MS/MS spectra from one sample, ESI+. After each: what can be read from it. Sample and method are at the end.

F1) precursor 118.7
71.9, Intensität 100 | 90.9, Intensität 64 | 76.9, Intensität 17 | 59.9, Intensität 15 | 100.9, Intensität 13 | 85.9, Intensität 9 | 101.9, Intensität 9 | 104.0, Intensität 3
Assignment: Likely inorganic or metal-containing ion. Confidence 0.65.

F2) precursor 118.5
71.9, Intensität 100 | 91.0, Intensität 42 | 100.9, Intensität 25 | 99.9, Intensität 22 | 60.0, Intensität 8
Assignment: Likely inorganic or metal-containing ion. Confidence 0.65.

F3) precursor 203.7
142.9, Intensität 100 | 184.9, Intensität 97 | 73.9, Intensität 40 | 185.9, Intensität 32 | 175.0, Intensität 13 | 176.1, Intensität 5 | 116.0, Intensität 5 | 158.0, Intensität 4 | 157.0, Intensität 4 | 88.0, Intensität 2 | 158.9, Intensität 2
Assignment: Likely inorganic or metal-containing ion. Confidence 0.65.

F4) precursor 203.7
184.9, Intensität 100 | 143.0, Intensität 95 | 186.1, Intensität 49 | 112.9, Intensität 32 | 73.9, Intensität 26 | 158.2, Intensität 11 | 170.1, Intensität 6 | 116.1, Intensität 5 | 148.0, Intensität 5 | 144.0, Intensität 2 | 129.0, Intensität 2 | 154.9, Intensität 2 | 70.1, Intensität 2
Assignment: Likely inorganic or metal-containing ion. Confidence 0.65.

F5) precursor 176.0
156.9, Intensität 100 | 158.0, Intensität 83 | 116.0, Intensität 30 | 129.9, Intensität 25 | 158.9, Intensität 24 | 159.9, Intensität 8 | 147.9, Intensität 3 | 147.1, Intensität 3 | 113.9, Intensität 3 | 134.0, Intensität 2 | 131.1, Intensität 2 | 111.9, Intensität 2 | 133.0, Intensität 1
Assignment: Likely inorganic or metal-containing ion. Confidence 0.65.

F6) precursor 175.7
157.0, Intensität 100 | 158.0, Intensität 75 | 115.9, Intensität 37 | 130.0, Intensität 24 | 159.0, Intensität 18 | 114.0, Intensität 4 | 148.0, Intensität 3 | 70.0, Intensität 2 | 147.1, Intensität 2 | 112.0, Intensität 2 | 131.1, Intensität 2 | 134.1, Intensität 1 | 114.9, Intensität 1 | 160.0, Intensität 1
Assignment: Likely inorganic or metal-containing ion. Confidence 0.65.

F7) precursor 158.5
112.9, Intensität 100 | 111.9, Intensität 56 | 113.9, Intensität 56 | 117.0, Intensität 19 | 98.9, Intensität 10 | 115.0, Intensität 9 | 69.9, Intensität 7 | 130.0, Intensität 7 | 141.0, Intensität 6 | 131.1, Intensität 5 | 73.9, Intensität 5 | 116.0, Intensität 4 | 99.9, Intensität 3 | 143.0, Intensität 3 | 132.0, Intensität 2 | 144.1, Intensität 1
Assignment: Likely inorganic or metal-containing ion. Confidence 0.65.

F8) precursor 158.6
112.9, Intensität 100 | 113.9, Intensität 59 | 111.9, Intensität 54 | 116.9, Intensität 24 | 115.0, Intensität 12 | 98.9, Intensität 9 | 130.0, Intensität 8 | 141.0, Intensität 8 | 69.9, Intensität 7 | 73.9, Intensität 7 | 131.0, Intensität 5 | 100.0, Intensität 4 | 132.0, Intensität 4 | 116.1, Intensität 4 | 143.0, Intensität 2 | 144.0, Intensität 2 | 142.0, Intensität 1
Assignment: Likely inorganic or metal-containing ion. Confidence 0.65.

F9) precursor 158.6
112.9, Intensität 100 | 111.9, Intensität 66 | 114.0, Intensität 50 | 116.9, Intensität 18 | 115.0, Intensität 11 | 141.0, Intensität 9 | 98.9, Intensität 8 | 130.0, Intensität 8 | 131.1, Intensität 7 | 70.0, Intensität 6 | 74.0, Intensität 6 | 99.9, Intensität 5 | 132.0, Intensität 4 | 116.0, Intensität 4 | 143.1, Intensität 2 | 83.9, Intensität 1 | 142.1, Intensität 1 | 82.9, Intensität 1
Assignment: Likely inorganic or metal-containing ion. Confidence 0.65.

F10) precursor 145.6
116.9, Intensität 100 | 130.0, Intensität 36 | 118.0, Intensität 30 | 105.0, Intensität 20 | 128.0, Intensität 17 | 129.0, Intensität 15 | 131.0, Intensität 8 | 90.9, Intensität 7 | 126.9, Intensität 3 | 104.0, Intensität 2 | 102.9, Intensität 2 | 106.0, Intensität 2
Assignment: Likely inorganic or metal-containing ion. Confidence 0.65.

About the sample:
Organism: Streptomyces griseus
Mass spectrometer: LTQ FT
Preparation in this study: Colonies on agar sampled directly by nanoDESI-MS on an LTQ FT instrument.
Sample metadata: time: day 3; extract: non-polar; material: colony on agar; method: nanoDESI-MS, LTQ FT; treatment: actinobacterial signaling metabolite (HYM)
Title: Streptomyces griseus vs. bacterial signaling metabolite
